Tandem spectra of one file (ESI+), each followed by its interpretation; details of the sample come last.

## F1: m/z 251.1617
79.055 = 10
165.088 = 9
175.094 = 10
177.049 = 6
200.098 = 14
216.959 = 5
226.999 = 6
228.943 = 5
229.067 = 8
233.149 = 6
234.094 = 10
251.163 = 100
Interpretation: Ion formula probably C13H24NaO3+. A better scan would help confirm this. RT = 221 s

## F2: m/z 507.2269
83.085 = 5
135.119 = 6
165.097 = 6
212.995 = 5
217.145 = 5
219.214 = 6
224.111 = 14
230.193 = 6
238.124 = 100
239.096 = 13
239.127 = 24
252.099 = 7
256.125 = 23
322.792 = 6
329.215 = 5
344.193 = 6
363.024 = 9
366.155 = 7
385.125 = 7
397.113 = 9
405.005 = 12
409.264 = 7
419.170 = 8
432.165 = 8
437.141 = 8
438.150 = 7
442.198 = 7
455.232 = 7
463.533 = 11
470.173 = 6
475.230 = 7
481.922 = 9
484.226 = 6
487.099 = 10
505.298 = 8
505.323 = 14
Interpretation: The ion is C32H31N2O4+. A better scan would help confirm this. RT = 338 s

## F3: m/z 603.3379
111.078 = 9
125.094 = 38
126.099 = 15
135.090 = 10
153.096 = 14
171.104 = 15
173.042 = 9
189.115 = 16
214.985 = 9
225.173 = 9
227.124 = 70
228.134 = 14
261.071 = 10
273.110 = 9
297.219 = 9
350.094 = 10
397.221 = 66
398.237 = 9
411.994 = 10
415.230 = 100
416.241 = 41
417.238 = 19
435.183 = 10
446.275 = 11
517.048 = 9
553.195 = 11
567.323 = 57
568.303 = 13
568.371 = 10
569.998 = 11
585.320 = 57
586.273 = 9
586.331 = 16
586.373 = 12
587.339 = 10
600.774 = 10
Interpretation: Ion formula probably C30H51O12+. This ion alone may not settle the call. RT = 305 s

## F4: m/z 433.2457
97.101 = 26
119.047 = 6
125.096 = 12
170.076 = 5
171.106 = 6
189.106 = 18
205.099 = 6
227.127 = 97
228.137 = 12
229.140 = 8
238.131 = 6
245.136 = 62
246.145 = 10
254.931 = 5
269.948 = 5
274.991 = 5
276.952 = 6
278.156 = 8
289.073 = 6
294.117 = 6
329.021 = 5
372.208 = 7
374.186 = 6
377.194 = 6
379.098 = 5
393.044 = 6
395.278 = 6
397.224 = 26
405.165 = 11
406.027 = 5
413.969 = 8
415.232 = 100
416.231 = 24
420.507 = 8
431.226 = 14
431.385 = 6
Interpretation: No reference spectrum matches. Formula: undetermined. Mass differences fit 2 H2O to 397.224. By mass alone: 125.096 C8H13O+, 97.101 C7H13+. RT = 252 s

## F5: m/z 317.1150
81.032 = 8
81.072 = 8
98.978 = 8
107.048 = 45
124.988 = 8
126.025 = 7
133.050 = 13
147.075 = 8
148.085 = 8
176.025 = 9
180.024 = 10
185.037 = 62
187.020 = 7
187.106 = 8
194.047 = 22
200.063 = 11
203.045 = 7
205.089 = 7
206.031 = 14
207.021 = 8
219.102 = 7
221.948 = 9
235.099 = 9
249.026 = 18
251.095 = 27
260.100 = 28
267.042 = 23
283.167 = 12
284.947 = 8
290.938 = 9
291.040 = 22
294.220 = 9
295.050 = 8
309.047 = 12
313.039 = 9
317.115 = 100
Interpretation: Ion formula probably C19H18NaO3+. This ion alone may not settle the call. RT = 208 s

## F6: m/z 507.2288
77.038 = 8 C6H5+ phenyl
94.075 = 9
105.034 = 16 C7H5O+ benzoyl
109.063 = 9
117.070 = 18 C9H9+
122.061 = 8
127.010 = 10
133.103 = 9
136.085 = 9
189.009 = 10
238.121 = 100 C13H18O4+•
239.106 = 8 C16H15O2+
239.124 = 12
252.034 = 9
252.105 = 11
256.133 = 46 C16H18NO2+
259.047 = 8
269.074 = 10
275.167 = 8
285.062 = 10
291.228 = 9
349.175 = 9
402.183 = 8 C29H24NO+ (C3H7NO3 lost)
419.167 = 11 C32H21N+•
419.200 = 11 C30H27O2+ (C2H4N2O2 lost)
422.997 = 9
424.678 = 8
438.080 = 9
441.097 = 8
445.307 = 8
463.535 = 8
477.005 = 8
485.175 = 9
486.196 = 8
488.179 = 9
504.209 = 8
Interpretation: Likely Asperphenamate, O=C(NC(COC(=O)C(Cc1ccccc1)NC(=O)c1ccccc1)Cc1ccccc1)c1ccccc1 (C32H30N2O4, [M+H]+). Likely class: Carboxylic acids and derivatives. RT = 337 s.
Ranked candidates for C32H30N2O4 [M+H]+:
- Asperphenamate, O=C(NC(COC(=O)C(Cc1ccccc1)NC(=O)c1ccccc1)Cc1ccccc1)c1ccccc1 (79%)
- not listed (21%)

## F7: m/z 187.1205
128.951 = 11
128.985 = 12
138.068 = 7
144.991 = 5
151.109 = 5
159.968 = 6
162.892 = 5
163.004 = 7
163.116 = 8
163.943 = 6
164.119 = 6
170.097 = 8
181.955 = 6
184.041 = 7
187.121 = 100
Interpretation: The ion is C10H16N2Na+. This ion alone may not settle the call. RT = 241 s

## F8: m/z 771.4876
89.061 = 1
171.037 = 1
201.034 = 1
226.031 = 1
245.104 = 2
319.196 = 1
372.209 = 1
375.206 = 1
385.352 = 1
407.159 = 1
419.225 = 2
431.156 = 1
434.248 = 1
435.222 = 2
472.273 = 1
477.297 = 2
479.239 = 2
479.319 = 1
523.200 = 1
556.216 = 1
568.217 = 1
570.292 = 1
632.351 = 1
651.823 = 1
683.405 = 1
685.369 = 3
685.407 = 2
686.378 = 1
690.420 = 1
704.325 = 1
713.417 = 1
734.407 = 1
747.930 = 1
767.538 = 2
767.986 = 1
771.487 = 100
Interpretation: Ion formula probably C41H71O13+. A better scan would help confirm this. RT = 372 s

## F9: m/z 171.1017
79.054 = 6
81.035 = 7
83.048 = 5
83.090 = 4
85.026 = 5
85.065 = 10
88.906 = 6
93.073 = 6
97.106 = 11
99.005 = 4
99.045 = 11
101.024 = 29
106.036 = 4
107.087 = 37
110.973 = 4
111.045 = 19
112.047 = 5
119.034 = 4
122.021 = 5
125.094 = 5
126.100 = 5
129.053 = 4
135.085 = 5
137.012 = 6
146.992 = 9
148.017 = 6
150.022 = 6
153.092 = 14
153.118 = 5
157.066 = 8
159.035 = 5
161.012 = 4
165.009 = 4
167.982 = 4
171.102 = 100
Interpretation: Ion formula probably C9H15O3+. RT = 232 s

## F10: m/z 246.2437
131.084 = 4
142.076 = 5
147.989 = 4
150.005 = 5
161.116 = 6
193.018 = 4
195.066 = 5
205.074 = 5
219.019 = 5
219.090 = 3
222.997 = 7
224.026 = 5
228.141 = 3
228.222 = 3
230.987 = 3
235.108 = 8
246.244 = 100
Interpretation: Ion formula probably C14H32NO2+. A better scan would help confirm this. RT = 235 s

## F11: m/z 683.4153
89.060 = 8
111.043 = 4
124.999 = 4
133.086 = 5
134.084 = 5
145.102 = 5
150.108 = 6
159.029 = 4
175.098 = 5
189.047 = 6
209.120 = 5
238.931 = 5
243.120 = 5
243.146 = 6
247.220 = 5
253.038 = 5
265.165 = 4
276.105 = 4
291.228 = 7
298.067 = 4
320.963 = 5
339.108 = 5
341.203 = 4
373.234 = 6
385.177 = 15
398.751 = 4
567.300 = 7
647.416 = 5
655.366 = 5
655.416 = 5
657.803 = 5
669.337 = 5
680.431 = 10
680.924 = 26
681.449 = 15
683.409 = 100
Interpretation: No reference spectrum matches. Formula: undetermined. By mass alone: 133.086 C6H13O3+, 89.060 C4H9O2+. RT = 366 s

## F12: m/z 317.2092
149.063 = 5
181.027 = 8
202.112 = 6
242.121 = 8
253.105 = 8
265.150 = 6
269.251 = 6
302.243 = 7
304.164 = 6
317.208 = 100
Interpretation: Ion formula probably C18H30NaO3+. A better scan would help confirm this. RT = 357 s

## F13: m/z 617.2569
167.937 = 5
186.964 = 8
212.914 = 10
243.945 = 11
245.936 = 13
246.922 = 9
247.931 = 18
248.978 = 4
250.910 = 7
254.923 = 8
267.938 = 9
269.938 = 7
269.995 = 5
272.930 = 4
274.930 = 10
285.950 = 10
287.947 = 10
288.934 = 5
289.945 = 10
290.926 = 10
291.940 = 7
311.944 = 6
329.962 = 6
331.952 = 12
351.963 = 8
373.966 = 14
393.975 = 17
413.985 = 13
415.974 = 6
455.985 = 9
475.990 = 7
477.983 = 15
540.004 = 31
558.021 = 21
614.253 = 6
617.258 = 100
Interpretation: Ion formula probably C30H42NaO12+. A better scan would help confirm this. Some main peaks are unassigned, so the spectrum may be mixed. RT = 207 s

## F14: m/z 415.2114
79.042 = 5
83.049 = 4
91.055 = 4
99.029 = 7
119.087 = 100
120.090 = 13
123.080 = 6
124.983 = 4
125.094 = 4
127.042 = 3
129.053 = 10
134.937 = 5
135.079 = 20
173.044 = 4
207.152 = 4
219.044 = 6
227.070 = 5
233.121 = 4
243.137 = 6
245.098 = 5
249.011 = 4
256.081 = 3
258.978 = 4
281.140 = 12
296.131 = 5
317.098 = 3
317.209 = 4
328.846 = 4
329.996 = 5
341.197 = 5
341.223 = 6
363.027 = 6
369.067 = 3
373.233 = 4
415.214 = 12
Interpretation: Ion C24H31O6+, likely [M+H]+ of C24H30O6; structure open. RT = 300 s

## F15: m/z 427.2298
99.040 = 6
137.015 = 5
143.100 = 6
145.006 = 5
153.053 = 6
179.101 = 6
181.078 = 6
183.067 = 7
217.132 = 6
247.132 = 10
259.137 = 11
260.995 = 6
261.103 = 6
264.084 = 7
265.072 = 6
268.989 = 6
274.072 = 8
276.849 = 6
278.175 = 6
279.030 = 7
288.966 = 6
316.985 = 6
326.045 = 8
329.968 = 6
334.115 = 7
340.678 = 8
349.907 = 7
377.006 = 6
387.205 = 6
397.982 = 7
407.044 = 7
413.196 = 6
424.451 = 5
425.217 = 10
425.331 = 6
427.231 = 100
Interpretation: Ion formula probably C20H36NaO8+. A better scan would help confirm this. RT = 241 s

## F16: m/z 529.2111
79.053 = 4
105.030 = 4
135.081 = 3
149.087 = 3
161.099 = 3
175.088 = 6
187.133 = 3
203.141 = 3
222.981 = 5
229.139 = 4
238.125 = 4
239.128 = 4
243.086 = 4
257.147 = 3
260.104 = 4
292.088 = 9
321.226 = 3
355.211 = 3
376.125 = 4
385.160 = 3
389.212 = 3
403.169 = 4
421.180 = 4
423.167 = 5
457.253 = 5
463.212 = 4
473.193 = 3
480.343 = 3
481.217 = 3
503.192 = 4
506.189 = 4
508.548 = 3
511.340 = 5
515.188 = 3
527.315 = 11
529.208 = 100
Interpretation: Ion formula probably C32H30N2NaO4+. RT = 338 s
